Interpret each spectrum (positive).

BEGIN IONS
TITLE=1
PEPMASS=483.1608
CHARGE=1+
138.0549 100 C7H8NO2+
258.0757 53 C14H12NO4+
166.0499 49 C8H8NO3+
196.0604 33 C9H10NO4+
290.1017 29 C15H16NO5+
140.0682 27
230.0811 26 C13H12NO3+
110.0601 21 C6H8NO+
238.0710 19 C11H12NO5+
203.0702 14 C12H11O3+
END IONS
Best ion formula, uncertain: C21H27N2O11+. Estimated probability 0.62. tR 1.7 min.

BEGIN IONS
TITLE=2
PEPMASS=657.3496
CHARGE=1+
147.0441 100 C9H7O2+
657.3493 87 C34H49N4O9+ precursor
204.1020 29 C12H14NO2+
129.1386 18 C7H17N2+
112.1121 17 C7H14N+
275.1750 12 C16H23N2O2+
203.1177 10 C12H15N2O+
537.2916 10 C26H41N4O8+
148.0477 9
350.0845 9
END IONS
Best ion formula, uncertain: C34H49N4O9+. Estimated probability 0.74. tR 1.7 min.
Structure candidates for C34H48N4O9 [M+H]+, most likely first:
- O=C1CC(c2ccc(O)cc2)NCCCNCCCCN(C(=O)C=Cc2ccc(OC3OC(CO)C(O)C(O)C3O)cc2)CCCN1 (in silico), p=11%
- O=C1CC(c2ccc(OC3OC(CO)C(O)C(O)C3O)cc2)NCCCNCCCCN(C(=O)C=Cc2ccc(O)cc2)CCCN1 (in silico), p=3%
- other, p=86%

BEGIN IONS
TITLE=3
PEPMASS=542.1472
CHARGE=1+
381.0794 100
542.1482 79 C21H29NNaO14+ precursor
337.0894 20 C14H18NaO8+
347.0953 16
382.0892 10
271.0649 8 C8H15O10+
380.1000 7 C17H18NO9+
END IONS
C21H29NNaO14+; most likely C21H29NO14 as [M+Na]+. No structure assigned. Estimated probability 0.85. tR 1.8 min.

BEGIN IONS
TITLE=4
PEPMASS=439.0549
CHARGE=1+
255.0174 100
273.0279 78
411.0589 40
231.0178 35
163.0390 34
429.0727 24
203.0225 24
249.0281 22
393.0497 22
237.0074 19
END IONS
Reads as metal adduct ion. Estimated probability 0.85. tR 1.8 min.

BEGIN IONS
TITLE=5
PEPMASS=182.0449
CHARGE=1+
164.0342 100 C8H6NO3+ (loss of H2O)
80.0496 24 C5H6N+
136.0393 22 C7H6NO2+ (loss of CH2O2)
113.9637 19
165.0377 12
131.9742 8
163.0390 5
159.9692 4
108.0443 4 C6H6NO+ (loss of C2H2O3)
END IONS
Likely DIBOA, O=C1C(O)Oc2ccccc2N1O or a close isomer (C8H7NO4, [M+H]+). Estimated probability 0.74. tR 1.7 min.
Structure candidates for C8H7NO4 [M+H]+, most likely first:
- DIBOA, O=C1C(O)Oc2ccccc2N1O, p=37%
- O=C1Nc2ccc(O)cc2OC1O, p=4%
- other, p=59%

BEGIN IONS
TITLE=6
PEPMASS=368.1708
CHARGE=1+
368.1705 100 C18H26NO7+ precursor
130.0863 60 C6H12NO2+
274.1282 41 C12H20NO6+ (loss of C6H6O)
128.0706 27 C6H10NO2+
256.1179 27 C12H18NO5+
127.0389 19 C6H7O3+
109.0285 17 C6H5O2+
140.0705 14 C7H10NO2+
182.0812 14 C9H12NO3+
110.0601 11 C6H8NO+
END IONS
Best ion formula, uncertain: C18H26NO7+. This scan alone may not settle the call. Estimated probability 0.69. tR 1.6 min.

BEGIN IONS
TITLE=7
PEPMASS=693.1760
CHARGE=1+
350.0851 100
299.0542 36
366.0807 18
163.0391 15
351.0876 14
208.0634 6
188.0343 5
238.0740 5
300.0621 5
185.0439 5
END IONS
Formula candidates: C30H33N2O17+ (100% of fragment height). tR 1.7 min.

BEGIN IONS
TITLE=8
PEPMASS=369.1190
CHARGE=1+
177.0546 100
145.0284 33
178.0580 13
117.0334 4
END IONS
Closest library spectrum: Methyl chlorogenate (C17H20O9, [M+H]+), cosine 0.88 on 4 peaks; too weak to name it. Formula candidates: C18H17N4O5+ (96% of fragment height). tR 1.8 min.

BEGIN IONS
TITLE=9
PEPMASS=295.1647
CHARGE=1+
295.1646 100 C15H23N2O4+ precursor
235.1441 26 C13H19N2O2+ (loss of C2H4O2)
134.0600 9 C8H8NO+
107.0491 5 C7H7O+
236.1474 4
148.0757 4 C9H10NO+
176.0705 3 C10H10NO2+
163.0390 3 C9H7O3+
210.0072 2
225.9798 1
END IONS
Tentatively H-Tyr-Leu-OH, CC(C)CC(NC(=O)C(N)Cc1ccc(O)cc1)C(=O)O or a related isomer (C15H22N2O4, [M+H]+). Likely class: Carboxylic acids and derivatives. This scan alone may not settle the call. Estimated probability 0.61. tR 1.8 min.
Structure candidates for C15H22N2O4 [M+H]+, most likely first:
- H-Tyr-Leu-OH, CC(C)CC(NC(=O)C(N)Cc1ccc(O)cc1)C(=O)O, p=5%
- H-Tyr-Ile-OH, CCC(C)C(NC(=O)C(N)Cc1ccc(O)cc1)C(=O)O, p=5%
- CCCCC(NC(=O)C(N)Cc1ccc(O)cc1)C(=O)O, p=3%
- other, p=87%

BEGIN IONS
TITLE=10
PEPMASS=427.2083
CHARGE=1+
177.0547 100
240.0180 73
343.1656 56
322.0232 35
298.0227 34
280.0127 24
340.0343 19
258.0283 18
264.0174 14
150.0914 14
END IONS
The ion is C20H31N2O8+. This scan alone may not settle the call. tR 1.7 min.

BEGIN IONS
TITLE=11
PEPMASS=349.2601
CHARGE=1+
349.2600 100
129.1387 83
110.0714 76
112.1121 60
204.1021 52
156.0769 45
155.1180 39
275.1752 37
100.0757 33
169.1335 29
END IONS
Formula candidates: C19H33N4O2+ (90% of fragment height). Fragments with one fitting formula: 129.1387 C7H17N2+, 112.1121 C7H14N+. tR 1.8 min.

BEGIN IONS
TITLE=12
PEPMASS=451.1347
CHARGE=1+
166.0500 100 C8H8NO3+
138.0550 52 C7H8NO2+
196.0604 26 C9H10NO4+
258.0756 25 C14H12NO4+
238.0710 17 C11H12NO5+
403.1500 17
288.0578 16 C10H12N2O8+•
230.0816 14 C13H12NO3+
163.0390 12 C9H7O3+
110.0613 12
END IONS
Best ion formula, uncertain: C20H23N2O10+. Estimated probability 0.59. tR 1.7 min.

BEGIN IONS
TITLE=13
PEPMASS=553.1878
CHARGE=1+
194.0448 100 C9H8NO4+
166.0500 83 C8H8NO3+
212.0554 46 C9H10NO5+
195.0484 11
85.0285 9 C4H5O2+
167.0535 8
145.0496 6 C6H9O4+
213.0587 5
127.0390 4 C6H7O3+
END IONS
Tentatively DIBOA dihexose, COc1ccc2c(c1)OC(OC1OC(CO)C(O)C(OC3OC(CO)C(O)C(O)C3O)C1O)C(=O)N2O or a related isomer (C21H29NO15, [M+NH4]+). Likely class: Benzoxazines. Estimated probability 0.53. tR 1.8 min.
Structure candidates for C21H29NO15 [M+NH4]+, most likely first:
- DIBOA dihexose, COc1ccc2c(c1)OC(OC1OC(CO)C(O)C(OC3OC(CO)C(O)C(O)C3O)C1O)C(=O)N2O, p=26%
- COc1ccc2c(c1)OC(OC1OC(CO)C(O)C(O)C1O)C(=O)N2OC1OC(CO)C(O)C(O)C1O, p=13%
- COc1ccc2c(c1)OC(OC1OC(COC3OC(CO)C(O)C(O)C3O)C(O)C(O)C1O)C(=O)N2O (in silico), p=5%
- COc1ccc2c(c1)OC(OC1OC(CO)C(OC3OC(CO)C(O)C(O)C3O)C(O)C1O)C(=O)N2O (in silico), p=3%
- DIMBOA + O-Hex-Hex, COc1ccc2c(c1)OC(OC1OC(CO)C(O)C(O)C1OC1OC(CO)C(O)C(O)C1O)C(=O)N2O (in silico), p=3%
- other, p=50%

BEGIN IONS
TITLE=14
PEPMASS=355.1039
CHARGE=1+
147.0440 100 C9H7O2+
163.0389 36 C9H7O3+
119.0491 14 C8H7O+
148.0473 13
91.0542 6 C7H7+
164.0423 4
END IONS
Best ion formula, uncertain: C16H19O9+. Estimated probability 0.54. tR 1.9 min.
Structure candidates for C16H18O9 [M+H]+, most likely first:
- O=C(C=Cc1ccc(O)c(O)c1)C1C(O)C(O)C(O)CC1(O)C(=O)O, p=6%
- Chlorogenic Acid, O=C(C=Cc1ccc(O)c(O)c1)OC1CC(O)(C(=O)O)CC(O)C1O, p=5%
- 1-Caffeoylquinic acid, O=C(C=Cc1ccc(O)c(O)c1)OC1(C(=O)O)CC(O)C(O)C(O)C1, p=4%
- other, p=85%

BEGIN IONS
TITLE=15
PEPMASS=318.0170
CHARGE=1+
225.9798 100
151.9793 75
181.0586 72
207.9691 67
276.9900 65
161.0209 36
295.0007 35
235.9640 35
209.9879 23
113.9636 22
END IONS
Reads as iron adduct ion (FeC12H12N3O4+). Estimated probability 0.87. tR 1.8 min.

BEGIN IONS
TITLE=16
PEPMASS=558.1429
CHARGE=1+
347.0950 100 C12H20NaO10+
287.0544 67
365.1056 34
393.1005 17
348.0985 15
558.1429 10 C21H29NNaO15+ precursor
110.0601 9 C6H8NO+
366.1085 6
259.0783 4 C9H16NaO7+
203.0523 4 C6H12NaO6+
END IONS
C21H29NNaO15+; most likely C21H29NO15 as [M+Na]+. No structure assigned. Estimated probability 0.89. tR 1.8 min.
Structure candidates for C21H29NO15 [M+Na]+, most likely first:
- COc1ccc2c(c1)OC(OC1OC(COC3OC(CO)C(O)C(O)C3O)C(O)C(O)C1O)C(=O)N2O (in silico), p=9%
- COc1ccc2c(c1)OC(OC1OC(CO)C(OC3OC(CO)C(O)C(O)C3O)C(O)C1O)C(=O)N2O (in silico), p=7%
- DIBOA dihexose, COc1ccc2c(c1)OC(OC1OC(CO)C(O)C(OC3OC(CO)C(O)C(O)C3O)C1O)C(=O)N2O, p=4%
- other, p=80%

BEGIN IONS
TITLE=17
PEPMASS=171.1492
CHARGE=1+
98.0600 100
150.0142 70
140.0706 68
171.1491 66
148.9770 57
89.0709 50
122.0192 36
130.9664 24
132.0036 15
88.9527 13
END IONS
Best ion formula, uncertain: C9H19N2O+. This spectrum alone may not be enough to confirm it. Some main peaks are unassigned, so the spectrum may be mixed. tR 1.6 min.

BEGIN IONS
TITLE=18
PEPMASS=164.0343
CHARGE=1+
164.0342 100 C8H6NO3+ precursor
80.0496 71 C5H6N+ (loss of C3O3)
147.0440 55
136.0393 45 C7H6NO2+ (loss of CO)
95.0491 15
123.0440 14
122.0600 11
110.0600 11
119.0491 11
108.0443 10 C6H6NO+ (loss of C2O2)
END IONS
Best ion formula, uncertain: C8H6NO3+. Estimated probability 0.78. tR 1.8 min.

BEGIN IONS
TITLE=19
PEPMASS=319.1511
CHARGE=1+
277.1290 100 C13H17N4O3+ (loss of CH2N2)
319.1510 74 C14H19N6O3+ precursor
302.1239 56 C14H16N5O3+ (loss of NH3)
259.1185 22 C13H15N4O2+ (loss of CH4N2O)
278.1320 18
303.1268 11
231.0763 10 C12H11N2O3+ (loss of C2H8N4)
233.1397 7 C12H17N4O+ (loss of C2H2N2O2)
284.1134 5 C14H14N5O2+ (loss of H2O + NH3)
END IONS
Best ion formula, uncertain: C14H19N6O3+. Estimated probability 0.77. tR 1.7 min.

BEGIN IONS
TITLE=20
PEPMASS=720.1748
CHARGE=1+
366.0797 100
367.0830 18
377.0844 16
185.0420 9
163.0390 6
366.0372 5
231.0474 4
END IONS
Formula candidates: C30H35NNaO18+ (100% of fragment height). tR 1.7 min.

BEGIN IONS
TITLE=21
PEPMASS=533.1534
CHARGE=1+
196.0428 100 C9H10NO2S+
177.0328 100
287.0545 94
210.0222 52 C9H8NO3S+
165.0660 48 C8H9N2O2+
198.0219 42 C8H8NO3S+
251.0484 37
163.0412 36
299.0695 27 C12H15N2O5S+
166.0498 24 C8H8NO3+
END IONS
C20H29N4O11S+; most likely C20H28N4O11S as [M+H]+. No structure assigned. Likely class: Carboxylic acids and derivatives. Estimated probability 0.77. tR 1.7 min.

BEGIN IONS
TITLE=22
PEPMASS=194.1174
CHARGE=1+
194.1175 100 C11H16NO2+ precursor
178.0499 77
150.0551 73 C8H8NO2+ (loss of C3H8)
135.0441 54 C8H7O2+ (loss of C3H9N)
140.0706 20 C7H10NO2+ (loss of C4H6)
166.0500 18
139.0628 12 C7H9NO2+•
122.0601 9 C7H8NO+ (loss of C4H8O)
123.0441 9 C7H7O2+ (loss of C4H9N)
110.0601 8 C6H8NO+ (loss of C5H8O)
END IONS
The ion is C11H16NO2+. Estimated probability 0.98. tR 1.6 min.

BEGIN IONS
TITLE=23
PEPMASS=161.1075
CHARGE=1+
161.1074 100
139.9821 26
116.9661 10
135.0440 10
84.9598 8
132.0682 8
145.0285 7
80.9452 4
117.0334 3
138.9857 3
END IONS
The ion is C10H13N2+. This scan alone may not settle the call. tR 1.7 min.

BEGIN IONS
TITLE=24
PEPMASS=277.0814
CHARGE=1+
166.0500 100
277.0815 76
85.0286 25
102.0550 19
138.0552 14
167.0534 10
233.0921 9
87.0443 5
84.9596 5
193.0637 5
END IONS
Formula candidates: C13H13N2O5+ (68% of fragment height). Top candidate: [M+H]+ of C13H12N2O5. Assuming C13H13N2O5+: fragment formulas: 233.0921 C12H13N2O3+, 166.0500 C8H8NO3+, 138.0552 C7H8NO2+, 102.0550 C4H8NO2+, 87.0443 C4H7O2+, 85.0286 C4H5O2+. tR 1.6 min.

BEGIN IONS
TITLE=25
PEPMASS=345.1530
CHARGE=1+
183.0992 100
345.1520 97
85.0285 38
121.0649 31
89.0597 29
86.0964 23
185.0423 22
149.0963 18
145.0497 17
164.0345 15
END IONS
Neutral losses: C6H10O5 to 183.0992. Fragments with one fitting formula: 89.0597 C4H9O2+, 86.0964 C5H12N+, 85.0285 C4H5O2+. Commonly read as 89.0597 (polyethylene glycol unit), 86.0964 (leucine or isoleucine immonium), though other structures fit. tR 1.8 min.

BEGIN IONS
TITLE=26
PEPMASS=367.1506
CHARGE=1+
271.1074 100 C15H15N2O3+ (loss of C2H8O4)
177.0547 55 C10H9O3+
335.1234 32 C16H19N2O6+ (loss of CH4O)
287.1021 31 C15H15N2O4+ (loss of C2H8O3)
299.1019 31 C16H15N2O4+ (loss of CH8O3)
317.1131 31 C16H17N2O5+ (loss of CH6O2)
272.1111 20
281.0916 17 C16H13N2O3+ (loss of CH10O4)
243.1126 17 C14H15N2O2+
245.0917 17 C13H13N2O3+
END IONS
C17H23N2O7+; most likely C17H22N2O7 as [M+H]+. No structure assigned. Estimated probability 0.78. tR 1.9 min.

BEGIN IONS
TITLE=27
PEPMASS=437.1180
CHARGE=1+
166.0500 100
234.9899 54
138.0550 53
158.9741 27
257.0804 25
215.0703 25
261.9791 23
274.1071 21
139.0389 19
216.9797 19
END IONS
Unassigned. tR 1.7 min.

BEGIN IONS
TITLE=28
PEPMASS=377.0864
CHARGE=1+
377.0850 100 C16H18NaO9+ precursor
212.0919 82
231.0112 42 C6H8NaO8+
147.0442 41 C9H7O2+
169.0263 19 C9H6NaO2+
213.0955 12
191.0389 12
163.0393 11 C9H7O3+
259.0690 11
215.0526 11 C7H12NaO6+
END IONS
Best ion formula, uncertain: C16H18NaO9+. Estimated probability 0.69. tR 1.8 min.

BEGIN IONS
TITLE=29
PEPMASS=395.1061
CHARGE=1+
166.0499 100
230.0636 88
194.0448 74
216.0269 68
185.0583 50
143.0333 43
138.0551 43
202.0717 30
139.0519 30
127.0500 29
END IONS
Fragments with one fitting formula: 127.0500 C5H7N2O2+. tR 1.8 min.

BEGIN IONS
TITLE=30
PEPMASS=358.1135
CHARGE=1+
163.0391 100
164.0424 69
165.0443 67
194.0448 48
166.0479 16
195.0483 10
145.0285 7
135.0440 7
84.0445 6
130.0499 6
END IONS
The ion is C15H20NO9+. tR 1.7 min.

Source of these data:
Species: Zea mays
Instrument: Q-Exactive
Preparation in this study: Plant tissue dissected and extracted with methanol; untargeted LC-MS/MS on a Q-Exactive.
Treatment: untreated control
Extract: methanol
Material: corn plant tissue
Title: Corn-Bacillus Interaction V
Accession: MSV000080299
